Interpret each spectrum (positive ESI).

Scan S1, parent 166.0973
82.0260,11
84.0447,11 C4H6NO+ (loss of C4H6N2)
107.0598,7 C6H7N2+ (loss of C2H5NO)
107.0825,7
109.0746,10
120.0798,18
123.0547,8 C6H7N2O+ (loss of C2H5N)
123.9804,8
124.0873,65 C6H10N3+ (loss of C2H2O)
125.0863,21
125.1096,9
148.0873,7 C8H10N3+ (loss of H2O)
149.0662,9
151.0971,6
166.0975,100 C8H12N3O+ (precursor)
ID: C8H12N3O+; most likely C8H11N3O as [M+H]+. No structure assigned. This scan alone may not settle the call. Elutes at 9.0 min.

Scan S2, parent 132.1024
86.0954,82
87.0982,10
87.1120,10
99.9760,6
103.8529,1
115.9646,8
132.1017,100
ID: Ion formula C6H14NO2+; adduct and structure open. This scan alone may not settle the call. Elutes at 9.0 min.

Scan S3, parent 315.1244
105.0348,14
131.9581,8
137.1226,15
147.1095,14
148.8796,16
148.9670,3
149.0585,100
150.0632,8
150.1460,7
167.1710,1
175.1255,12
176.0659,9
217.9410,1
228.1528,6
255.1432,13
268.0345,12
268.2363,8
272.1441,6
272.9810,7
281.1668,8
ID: Ion formula probably C18H19O5+. This scan alone may not settle the call. Elutes at 9.5 min.

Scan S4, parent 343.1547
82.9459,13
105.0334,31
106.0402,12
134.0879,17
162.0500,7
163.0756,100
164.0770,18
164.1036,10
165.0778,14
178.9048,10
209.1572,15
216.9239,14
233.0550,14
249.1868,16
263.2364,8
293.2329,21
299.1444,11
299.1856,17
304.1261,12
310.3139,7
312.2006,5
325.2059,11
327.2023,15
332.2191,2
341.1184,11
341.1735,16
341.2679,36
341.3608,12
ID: [M+H]+ of C20H22O5; probably Di(propylene glycol) dibenzoate, CC(COCC(C)OC(=O)c1ccccc1)OC(=O)c1ccccc1 or a near isomer. Much of the strong signal is not assigned to this ion. Elutes at 9.5 min.

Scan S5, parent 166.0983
81.0166,7
82.0253,7
85.0631,6
101.0106,4
107.0705,4
109.0791,5
124.0878,65 C6H10N3+ (loss of C2H2O)
124.1668,2
125.0754,6
125.0881,15
127.0832,4
148.0849,7
148.1240,7
148.1434,3
150.0682,6
166.0981,100 C8H12N3O+ (precursor)
ID: C8H12N3O+; most likely C8H11N3O as [M+H]+. No structure assigned. This scan alone may not settle the call. Elutes at 9.7 min.

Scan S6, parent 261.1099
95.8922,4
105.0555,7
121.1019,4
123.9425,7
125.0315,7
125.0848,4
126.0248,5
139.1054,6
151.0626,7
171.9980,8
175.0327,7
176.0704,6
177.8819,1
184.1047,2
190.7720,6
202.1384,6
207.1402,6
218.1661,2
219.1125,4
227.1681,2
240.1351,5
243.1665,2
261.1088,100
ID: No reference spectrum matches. Formula: undetermined. Fragments with one fitting formula: 121.1019 C9H13+, 105.0555 C4H9O3+. Elutes at 9.8 min.

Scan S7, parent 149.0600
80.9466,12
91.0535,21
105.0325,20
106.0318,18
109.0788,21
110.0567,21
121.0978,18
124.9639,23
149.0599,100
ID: C9H9O2+; most likely C9H8O2 as [M+H]+. No structure assigned. Elutes at 9.9 min.

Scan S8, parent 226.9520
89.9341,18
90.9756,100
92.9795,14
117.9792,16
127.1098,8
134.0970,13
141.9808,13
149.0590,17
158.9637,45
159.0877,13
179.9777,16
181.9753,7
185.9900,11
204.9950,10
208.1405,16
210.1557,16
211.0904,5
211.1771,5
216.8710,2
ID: Likely salt cluster ion: C3HO4F3Na3+. This scan alone may not settle the call. Elutes at 9.9 min.

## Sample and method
Species: Homo sapiens
MS platform: maXis
Preparation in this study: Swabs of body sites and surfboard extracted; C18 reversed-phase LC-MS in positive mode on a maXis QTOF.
Sample metadata: material: skin swab: Chest; method: C18 reversed phase, positive mode, maXis
Title: Surferbiome Ireland
Repository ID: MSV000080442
